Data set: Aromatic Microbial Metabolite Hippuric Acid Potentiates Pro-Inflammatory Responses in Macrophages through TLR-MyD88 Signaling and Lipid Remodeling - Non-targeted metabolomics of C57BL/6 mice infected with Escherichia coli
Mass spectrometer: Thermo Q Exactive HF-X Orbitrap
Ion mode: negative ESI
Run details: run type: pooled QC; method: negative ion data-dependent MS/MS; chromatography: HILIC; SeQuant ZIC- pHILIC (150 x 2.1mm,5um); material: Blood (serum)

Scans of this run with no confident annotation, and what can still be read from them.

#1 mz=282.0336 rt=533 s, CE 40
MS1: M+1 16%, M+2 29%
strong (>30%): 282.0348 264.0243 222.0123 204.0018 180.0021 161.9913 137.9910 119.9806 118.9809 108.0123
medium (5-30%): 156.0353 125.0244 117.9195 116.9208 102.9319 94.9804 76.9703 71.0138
Precursor loses C2H4O2 to 222.0123. Formula candidates: C5H18NO6P2S- (score 0.82, explains 74%). Under C5H18NO6P2S-: assigned ions: 222.0123 C3H14NO4P2S-, 118.9809 C3H3O3S-.

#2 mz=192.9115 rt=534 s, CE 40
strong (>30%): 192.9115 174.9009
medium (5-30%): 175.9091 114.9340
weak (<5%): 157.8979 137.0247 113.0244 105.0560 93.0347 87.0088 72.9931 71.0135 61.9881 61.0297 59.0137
Likely inorganic or metal-containing ion.

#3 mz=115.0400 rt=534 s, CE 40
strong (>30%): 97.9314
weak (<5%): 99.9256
Tentative composition C5H7O3-. A better scan would help confirm this. The spectrum may be mixed.

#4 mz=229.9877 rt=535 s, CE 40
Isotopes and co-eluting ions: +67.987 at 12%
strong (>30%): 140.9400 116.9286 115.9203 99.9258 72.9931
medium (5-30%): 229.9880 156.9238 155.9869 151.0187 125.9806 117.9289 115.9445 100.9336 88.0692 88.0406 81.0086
Likely inorganic or metal-containing ion.

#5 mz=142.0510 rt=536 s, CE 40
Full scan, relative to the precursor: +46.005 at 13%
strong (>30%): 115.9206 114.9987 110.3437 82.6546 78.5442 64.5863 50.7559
Tentative composition C6H8NO3-. This ion alone may not settle the call. Some main peaks are unassigned, so the spectrum may be mixed.

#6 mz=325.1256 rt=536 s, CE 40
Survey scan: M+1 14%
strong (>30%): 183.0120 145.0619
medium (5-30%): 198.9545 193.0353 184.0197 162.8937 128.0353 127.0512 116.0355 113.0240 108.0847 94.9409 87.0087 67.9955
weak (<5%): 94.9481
Precursor loses C6H12O6 to 145.0619.

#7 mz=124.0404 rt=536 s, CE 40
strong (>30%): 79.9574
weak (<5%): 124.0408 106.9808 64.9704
Tentative composition C6H6NO2-. A better scan would help confirm this. The spectrum may be mixed.

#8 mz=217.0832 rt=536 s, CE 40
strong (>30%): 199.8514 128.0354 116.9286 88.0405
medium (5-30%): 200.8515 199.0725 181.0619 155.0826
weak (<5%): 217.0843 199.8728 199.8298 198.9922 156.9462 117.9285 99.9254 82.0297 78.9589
Precursor loses C5H7NO3 to 88.0405. Main product ions: 199.0725 C8H11N2O4-, 128.0354 C5H6NO3-, 88.0405 C3H6NO2-. Ion formula C8H13N2O5-; adduct and structure open. The spectrum may be mixed.

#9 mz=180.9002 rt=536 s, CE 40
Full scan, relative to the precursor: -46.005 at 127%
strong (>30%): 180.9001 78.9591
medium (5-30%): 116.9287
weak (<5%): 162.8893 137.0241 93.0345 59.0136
Likely inorganic or metal-containing ion.

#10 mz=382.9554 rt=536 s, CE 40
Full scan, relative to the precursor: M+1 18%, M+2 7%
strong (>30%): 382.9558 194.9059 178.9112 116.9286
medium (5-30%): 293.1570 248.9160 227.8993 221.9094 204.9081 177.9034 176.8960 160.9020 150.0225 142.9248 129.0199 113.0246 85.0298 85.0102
Likely inorganic or metal-containing ion.

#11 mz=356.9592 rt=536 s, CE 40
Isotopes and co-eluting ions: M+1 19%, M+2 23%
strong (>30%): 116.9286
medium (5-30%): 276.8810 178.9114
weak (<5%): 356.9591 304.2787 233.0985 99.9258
Likely inorganic or metal-containing ion.

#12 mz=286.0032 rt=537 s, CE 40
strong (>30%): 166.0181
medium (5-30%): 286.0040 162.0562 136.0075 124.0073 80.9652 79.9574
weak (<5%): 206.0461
Fragment formulas: 206.0461 C10H8NO4-, 162.0562 C9H8NO2-, 80.9652 HO3S-. Tentative composition C10H8NO7S-. The spectrum may be mixed.

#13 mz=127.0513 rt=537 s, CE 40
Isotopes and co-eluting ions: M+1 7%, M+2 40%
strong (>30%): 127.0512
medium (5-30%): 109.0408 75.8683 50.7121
Precursor loses H2O to 109.0408. Tentative composition C5H7N2O2-. This ion alone may not settle the call.

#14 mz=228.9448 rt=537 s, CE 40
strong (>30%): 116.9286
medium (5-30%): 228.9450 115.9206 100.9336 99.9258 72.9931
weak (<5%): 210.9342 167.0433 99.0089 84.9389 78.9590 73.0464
Likely inorganic or metal-containing ion.

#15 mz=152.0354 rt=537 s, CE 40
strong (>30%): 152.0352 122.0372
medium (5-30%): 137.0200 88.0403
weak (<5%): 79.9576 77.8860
Likely formula C7H7NO3 ([M-H]-, ion C7H6NO3-).

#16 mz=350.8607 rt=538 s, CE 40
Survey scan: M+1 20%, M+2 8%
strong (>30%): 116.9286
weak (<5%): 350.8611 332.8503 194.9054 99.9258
Likely inorganic or metal-containing ion.

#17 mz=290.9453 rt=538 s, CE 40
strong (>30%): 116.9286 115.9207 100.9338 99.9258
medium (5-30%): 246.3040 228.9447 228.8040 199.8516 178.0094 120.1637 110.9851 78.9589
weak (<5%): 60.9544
Likely inorganic or metal-containing ion.

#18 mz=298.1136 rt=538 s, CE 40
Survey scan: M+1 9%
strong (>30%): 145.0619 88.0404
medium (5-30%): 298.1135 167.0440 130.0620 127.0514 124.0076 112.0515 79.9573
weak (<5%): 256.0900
Tentative composition C10H20NO9-. A better scan would help confirm this. Some main peaks are unassigned, so the spectrum may be mixed.

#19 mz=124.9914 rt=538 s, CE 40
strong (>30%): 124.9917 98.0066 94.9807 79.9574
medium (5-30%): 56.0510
Precursor loses CH2O to 94.9807. [M-H]- of C2H6O4S, probably Isethionic acid, O=S(=O)(O)CCO. The spectrum may be mixed.
Structure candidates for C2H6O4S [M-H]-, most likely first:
- Isethionic acid, O=S(=O)(O)CCO (88%)
- none of these (12%)

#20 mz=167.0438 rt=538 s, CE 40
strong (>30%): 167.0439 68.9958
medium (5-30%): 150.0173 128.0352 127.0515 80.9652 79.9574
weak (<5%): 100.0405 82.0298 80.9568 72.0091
No confident match or formula. The spectrum may be mixed.

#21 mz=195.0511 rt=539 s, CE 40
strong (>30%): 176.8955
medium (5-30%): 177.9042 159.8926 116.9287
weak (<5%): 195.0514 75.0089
Tentative composition C6H11O7-. Some main peaks are unassigned, so the spectrum may be mixed. The spectrum may be mixed.

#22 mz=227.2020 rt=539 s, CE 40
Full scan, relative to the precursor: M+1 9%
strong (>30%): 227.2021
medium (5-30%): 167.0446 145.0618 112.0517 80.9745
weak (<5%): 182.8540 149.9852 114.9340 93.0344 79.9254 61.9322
Tentative composition C14H27O2-. A better scan would help confirm this.

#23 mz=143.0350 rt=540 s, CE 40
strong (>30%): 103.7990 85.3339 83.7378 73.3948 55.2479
Ion formula C6H7O4-; adduct and structure open. A better scan would help confirm this. The spectrum may be mixed.

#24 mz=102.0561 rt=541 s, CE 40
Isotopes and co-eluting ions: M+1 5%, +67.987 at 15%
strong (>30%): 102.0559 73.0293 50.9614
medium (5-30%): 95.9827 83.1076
Ion formula C4H8NO2-; adduct and structure open. May be an in-source fragment.

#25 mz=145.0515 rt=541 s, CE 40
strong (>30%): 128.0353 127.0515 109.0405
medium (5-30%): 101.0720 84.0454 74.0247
Tentative composition C7H5N4-. This spectrum alone may not be enough to confirm it. Some main peaks are unassigned, so the spectrum may be mixed. The spectrum may be mixed.
